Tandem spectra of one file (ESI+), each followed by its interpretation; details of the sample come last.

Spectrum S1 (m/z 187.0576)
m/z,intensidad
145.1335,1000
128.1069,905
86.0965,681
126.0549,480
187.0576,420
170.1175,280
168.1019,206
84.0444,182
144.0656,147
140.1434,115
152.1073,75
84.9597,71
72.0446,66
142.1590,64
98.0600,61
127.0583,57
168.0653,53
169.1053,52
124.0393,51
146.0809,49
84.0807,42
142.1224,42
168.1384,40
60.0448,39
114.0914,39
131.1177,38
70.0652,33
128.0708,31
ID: Fragments with one fitting formula: 84.0444 C4H6NO+. Possible markers: 84.0444 (glutamate or glutamine fragment). No confident formula. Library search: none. Eluted at 17 s.

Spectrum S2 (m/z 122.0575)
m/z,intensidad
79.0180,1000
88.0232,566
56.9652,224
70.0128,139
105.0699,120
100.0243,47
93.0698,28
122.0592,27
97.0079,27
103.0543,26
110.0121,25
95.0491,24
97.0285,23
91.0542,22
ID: The ion is C5H9NNaO+. Another ion of the same compound would help confirm this. Much of the strong signal is not assigned to this ion. Eluted at 17 s.

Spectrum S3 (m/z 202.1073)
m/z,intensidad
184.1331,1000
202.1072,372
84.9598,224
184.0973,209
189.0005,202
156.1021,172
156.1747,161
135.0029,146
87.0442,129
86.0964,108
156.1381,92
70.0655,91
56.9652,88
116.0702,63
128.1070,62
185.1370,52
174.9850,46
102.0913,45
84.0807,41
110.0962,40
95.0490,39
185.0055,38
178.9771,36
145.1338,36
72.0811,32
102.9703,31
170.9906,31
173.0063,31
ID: Losses from the precursor: H2O to 184.0973, CH2O2 to 156.1021. Fragment formulas: 184.0973 C9H14NO3+, 156.1021 C8H14NO2+, 87.0442 C4H7O2+. Ion C9H16NO4+, likely [M+H]+ of C9H15NO4; structure open. Much of the strong signal is not assigned to this ion. Eluted at 17 s.

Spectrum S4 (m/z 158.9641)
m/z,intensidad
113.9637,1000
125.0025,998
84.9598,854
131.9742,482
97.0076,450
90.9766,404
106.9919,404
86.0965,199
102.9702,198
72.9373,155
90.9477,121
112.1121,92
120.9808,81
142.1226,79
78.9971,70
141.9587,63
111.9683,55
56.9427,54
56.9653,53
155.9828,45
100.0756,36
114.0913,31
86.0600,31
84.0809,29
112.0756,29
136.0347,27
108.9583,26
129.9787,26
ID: Reads as inorganic or metal-containing ion. Eluted at 18 s.

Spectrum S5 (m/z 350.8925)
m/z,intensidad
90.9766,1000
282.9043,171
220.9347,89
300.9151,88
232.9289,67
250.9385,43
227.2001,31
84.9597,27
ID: Reads as inorganic or metal-containing ion. Eluted at 18 s.

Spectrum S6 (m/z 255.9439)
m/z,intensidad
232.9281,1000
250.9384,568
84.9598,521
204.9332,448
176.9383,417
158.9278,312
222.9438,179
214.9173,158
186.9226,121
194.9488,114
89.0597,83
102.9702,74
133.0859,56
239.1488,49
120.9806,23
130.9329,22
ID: Reads as inorganic or metal-containing ion. Eluted at 18 s.

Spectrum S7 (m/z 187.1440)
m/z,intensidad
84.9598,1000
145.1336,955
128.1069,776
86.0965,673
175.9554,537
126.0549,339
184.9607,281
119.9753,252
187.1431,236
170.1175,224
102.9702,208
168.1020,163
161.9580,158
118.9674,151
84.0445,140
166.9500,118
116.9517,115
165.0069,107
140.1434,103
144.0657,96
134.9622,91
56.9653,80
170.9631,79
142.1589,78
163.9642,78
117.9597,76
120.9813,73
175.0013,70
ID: Losses from the precursor: NH3 to 170.1175, C2H2O to 145.1336. The ion is C9H19N2O2+. This scan alone may not settle the call. Much of the strong signal is not assigned to this ion. Eluted at 18 s.

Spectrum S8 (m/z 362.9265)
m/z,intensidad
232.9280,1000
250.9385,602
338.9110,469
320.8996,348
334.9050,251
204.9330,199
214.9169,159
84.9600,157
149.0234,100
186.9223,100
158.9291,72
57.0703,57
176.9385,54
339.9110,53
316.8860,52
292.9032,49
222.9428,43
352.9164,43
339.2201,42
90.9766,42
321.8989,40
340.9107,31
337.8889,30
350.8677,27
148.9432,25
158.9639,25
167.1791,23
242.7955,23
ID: Reads as inorganic or metal-containing ion. Eluted at 18 s.

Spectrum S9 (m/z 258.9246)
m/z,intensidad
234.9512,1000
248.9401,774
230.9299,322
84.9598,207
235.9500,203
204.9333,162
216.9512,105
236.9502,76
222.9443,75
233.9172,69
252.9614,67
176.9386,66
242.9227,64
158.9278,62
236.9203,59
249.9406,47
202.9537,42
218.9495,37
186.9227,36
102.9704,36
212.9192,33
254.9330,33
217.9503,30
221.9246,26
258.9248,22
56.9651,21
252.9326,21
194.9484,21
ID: Reads as inorganic or metal-containing ion. Eluted at 19 s.

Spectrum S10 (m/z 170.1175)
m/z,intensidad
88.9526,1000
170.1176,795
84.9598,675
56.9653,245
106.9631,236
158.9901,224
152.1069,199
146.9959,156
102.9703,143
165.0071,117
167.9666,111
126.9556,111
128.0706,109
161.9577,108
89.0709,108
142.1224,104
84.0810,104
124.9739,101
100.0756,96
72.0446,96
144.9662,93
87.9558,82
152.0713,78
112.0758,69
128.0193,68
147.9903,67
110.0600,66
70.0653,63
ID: Losses from the precursor: H2O to 152.1069, CO to 142.1224, C3H6 to 128.0706. Peaks explained: 152.1069 C9H14NO+, 128.0706 C6H10NO2+. Tentative composition C9H16NO2+. Much of the strong signal is not assigned to this ion. Eluted at 19 s.

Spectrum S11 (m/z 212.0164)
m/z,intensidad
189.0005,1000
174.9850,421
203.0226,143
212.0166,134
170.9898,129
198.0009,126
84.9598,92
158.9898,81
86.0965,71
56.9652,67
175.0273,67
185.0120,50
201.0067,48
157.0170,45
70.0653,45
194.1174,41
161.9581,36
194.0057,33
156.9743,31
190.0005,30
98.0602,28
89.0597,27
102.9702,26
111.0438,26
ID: Reads as calcium adduct ion (CaC6H10N3OS+). Eluted at 19 s.

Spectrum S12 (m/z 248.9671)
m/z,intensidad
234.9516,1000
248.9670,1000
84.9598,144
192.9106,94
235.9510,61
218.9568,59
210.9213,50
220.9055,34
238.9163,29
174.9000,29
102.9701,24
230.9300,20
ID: Reads as inorganic or metal-containing ion. Eluted at 19 s.

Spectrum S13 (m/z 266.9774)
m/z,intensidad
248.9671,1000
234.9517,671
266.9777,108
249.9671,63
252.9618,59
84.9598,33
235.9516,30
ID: Reads as inorganic or metal-containing ion. Eluted at 20 s.

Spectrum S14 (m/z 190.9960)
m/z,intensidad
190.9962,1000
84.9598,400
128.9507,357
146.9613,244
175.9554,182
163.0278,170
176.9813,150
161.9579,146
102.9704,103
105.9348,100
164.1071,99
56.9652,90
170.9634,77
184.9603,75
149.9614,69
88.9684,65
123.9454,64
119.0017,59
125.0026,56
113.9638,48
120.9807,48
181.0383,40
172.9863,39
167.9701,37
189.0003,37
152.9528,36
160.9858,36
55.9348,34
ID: Reads as inorganic or metal-containing ion. Eluted at 20 s.

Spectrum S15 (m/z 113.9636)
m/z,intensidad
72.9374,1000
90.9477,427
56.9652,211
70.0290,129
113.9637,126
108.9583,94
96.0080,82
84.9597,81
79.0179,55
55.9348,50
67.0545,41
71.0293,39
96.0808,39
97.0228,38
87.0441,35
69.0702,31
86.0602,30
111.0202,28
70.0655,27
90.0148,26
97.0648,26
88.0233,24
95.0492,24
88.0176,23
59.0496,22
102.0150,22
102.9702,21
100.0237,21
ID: Reads as iron adduct ion (FeC2H4NO+). Eluted at 20 s.

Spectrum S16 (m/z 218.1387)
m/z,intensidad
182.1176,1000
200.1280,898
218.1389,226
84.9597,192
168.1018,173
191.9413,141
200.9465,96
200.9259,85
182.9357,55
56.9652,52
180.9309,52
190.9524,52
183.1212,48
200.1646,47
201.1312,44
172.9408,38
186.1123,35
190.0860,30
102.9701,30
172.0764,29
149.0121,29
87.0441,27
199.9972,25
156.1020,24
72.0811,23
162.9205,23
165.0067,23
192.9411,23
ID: Losses from the precursor: H2O to 200.1280, 2 H2O to 182.1176. Fragment formulas: 200.1280 C10H18NO3+, 182.1176 C10H16NO2+, 168.1018 C9H14NO2+. Tentative composition C10H20NO4+. Eluted at 20 s.

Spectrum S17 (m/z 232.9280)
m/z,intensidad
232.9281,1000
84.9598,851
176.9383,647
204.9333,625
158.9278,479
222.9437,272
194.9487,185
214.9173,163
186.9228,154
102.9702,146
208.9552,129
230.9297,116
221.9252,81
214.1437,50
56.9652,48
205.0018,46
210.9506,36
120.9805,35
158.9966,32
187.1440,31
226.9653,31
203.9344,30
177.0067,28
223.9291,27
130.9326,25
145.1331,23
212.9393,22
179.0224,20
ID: Reads as inorganic or metal-containing ion. Eluted at 21 s.

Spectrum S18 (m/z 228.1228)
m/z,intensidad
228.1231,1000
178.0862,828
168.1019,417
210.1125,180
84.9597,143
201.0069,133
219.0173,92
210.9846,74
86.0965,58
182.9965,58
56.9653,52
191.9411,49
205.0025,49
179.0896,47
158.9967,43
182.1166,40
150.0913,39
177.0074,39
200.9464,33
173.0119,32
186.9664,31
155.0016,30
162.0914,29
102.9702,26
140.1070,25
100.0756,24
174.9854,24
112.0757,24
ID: Losses from the precursor: H2O to 210.1125, C2H4O2 to 168.1019. Main product ions: 178.0862 C10H12NO2+, 168.1019 C9H14NO2+. Ion C11H18NO4+, likely [M+H]+ of C11H17NO4; structure open. Eluted at 21 s.

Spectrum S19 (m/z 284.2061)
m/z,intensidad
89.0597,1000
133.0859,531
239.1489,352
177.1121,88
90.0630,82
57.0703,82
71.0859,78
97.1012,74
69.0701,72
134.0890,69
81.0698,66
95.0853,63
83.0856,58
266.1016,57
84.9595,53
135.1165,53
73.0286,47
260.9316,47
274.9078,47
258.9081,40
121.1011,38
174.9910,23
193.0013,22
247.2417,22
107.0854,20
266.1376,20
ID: Losses from the precursor: C2H7N to 239.1489. Peaks explained: 239.1489 C10H23O6+, 133.0859 C6H13O3+, 89.0597 C4H9O2+. Ion C12H30NO6+, likely [M+NH4]+ of C12H26O6; structure open. Eluted at 21 s.

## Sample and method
Acquired on: Q Exactive
Study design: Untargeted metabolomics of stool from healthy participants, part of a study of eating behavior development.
Method: C18 RP-UHPLC, Q Exactive, positive mode
Run type: standard
Data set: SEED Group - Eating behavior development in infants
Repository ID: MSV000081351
